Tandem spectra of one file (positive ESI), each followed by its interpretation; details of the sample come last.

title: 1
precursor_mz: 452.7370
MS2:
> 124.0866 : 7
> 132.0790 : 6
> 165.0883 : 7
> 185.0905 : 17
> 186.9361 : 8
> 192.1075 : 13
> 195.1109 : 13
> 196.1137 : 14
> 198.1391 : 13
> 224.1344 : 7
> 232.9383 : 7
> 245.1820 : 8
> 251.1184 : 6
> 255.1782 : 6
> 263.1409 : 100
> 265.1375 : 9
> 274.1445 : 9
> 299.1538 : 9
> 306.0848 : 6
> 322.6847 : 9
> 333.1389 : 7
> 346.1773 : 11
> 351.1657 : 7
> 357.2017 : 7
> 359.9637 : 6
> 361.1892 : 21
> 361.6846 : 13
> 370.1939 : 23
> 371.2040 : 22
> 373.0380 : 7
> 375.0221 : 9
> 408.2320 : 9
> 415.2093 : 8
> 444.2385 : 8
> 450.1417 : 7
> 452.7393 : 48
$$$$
Fragments with one fitting formula: 124.0866 C6H10N3+. No formula scored well. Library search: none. RT 2.7 min.

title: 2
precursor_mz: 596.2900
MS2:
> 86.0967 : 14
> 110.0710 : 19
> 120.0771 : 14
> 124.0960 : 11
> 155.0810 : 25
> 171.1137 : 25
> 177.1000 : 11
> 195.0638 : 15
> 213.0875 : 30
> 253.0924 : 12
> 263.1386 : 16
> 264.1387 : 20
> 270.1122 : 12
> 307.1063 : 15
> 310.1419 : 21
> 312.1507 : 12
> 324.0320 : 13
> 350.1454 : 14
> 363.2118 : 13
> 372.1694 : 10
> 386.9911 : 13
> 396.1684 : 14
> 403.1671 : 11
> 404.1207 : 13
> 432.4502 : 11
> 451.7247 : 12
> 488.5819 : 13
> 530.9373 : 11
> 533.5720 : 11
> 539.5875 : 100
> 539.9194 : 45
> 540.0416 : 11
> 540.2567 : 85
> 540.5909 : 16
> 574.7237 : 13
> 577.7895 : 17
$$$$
Fragments with one fitting formula: 155.0810 C7H11N2O2+, 110.0710 C5H8N3+, 86.0967 C5H12N+. No formula scored well. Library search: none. RT 2.8 min.

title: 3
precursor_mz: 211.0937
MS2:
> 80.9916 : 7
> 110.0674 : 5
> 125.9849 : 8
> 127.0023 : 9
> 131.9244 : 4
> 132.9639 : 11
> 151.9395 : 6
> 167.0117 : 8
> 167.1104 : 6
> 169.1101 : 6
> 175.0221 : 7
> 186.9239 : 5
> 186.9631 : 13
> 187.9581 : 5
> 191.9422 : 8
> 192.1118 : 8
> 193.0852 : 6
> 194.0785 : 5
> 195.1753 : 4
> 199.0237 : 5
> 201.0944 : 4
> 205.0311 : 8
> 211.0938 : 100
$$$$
Composition C9H16NaO4+; not identified further. This ion alone may not settle the call. RT 2.9 min.

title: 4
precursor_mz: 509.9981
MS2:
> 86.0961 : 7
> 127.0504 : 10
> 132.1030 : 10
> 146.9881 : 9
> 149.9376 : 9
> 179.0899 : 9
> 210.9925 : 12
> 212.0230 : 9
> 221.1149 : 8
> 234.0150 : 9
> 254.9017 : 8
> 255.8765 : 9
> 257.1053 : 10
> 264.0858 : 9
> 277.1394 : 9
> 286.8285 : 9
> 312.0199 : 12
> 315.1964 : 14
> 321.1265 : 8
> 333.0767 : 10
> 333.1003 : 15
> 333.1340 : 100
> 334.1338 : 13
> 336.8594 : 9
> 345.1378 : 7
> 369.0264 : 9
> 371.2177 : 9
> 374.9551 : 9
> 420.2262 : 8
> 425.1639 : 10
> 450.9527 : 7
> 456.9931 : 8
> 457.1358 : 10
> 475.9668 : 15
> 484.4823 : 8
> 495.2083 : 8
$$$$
Fragments with one fitting formula: 127.0504 C5H7N2O2+, 86.0961 C5H12N+. No formula scored well. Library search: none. RT 3.0 min.

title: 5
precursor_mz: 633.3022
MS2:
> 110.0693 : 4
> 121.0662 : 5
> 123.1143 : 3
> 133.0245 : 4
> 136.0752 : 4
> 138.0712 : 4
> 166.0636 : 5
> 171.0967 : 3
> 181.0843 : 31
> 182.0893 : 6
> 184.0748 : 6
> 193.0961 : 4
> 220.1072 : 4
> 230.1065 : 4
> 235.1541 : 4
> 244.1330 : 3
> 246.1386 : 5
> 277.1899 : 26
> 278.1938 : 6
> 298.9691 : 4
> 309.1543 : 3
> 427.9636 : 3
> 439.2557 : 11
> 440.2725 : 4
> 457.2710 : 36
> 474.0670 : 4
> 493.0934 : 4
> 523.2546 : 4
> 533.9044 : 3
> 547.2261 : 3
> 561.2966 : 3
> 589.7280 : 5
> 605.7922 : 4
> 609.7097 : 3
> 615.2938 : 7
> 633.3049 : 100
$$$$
Neutral losses: C6H8O6 to 457.2710. Fragments with one fitting formula: 136.0752 C8H10NO+. No formula scored well. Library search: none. RT 3.0 min.

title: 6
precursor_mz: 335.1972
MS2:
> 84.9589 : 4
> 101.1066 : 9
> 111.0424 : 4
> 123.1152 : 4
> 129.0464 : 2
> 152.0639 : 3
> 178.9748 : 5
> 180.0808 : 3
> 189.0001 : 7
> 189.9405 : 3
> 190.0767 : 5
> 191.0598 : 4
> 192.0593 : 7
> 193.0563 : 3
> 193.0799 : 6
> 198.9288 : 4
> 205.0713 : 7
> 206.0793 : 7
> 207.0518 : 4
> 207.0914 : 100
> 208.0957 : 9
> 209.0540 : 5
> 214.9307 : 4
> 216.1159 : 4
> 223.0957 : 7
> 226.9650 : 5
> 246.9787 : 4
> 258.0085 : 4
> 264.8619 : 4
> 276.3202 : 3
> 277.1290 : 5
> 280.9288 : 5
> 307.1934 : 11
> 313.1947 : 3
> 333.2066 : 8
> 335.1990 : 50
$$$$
Ion formula probably C19H23N6+. (p = 0.55). RT 3.0 min.
Candidates for C19H22N6 [M+H]+, with the chance of each: CN1CCN(Cc2ccc(-c3ccccc3-c3nn[nH]n3)cc2)CC1 0.15; CCCCC(N)=NCc1ccc(-c2ccccc2-c2nn[nH]n2)cc1 0.09; not listed 0.76
Assigned peaks: 101.1066 C5H13N2+; 207.0914 C14H11N2+; 335.1990 C19H23N6+ (precursor)

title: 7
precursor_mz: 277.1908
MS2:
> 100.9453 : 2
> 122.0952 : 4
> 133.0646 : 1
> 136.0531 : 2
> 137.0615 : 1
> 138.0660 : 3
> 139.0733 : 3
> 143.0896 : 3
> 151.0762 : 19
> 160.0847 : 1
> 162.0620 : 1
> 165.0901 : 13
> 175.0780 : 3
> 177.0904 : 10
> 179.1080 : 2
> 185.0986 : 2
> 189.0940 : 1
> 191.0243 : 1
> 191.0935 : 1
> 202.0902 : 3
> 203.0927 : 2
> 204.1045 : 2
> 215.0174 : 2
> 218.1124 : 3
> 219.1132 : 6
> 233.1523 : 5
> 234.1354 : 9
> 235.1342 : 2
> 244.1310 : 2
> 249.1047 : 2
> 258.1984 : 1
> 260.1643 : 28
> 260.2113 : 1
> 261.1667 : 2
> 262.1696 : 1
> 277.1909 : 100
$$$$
Neutral losses: NH3 to 260.1643. No formula scored well. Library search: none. RT 3.2 min.

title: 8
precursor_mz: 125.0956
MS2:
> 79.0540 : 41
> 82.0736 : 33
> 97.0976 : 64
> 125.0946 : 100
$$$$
Ion formula probably C8H13O+. This ion alone may not settle the call. RT 3.2 min.

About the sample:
Species: Homo sapiens
Instrument: maXis 4G
Preparation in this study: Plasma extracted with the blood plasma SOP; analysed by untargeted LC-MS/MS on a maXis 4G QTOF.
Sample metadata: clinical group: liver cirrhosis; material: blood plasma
Data set: Nobel twin study blood plasma
Keywords: blood, serum, twins, NAFLD, Cirrhosis
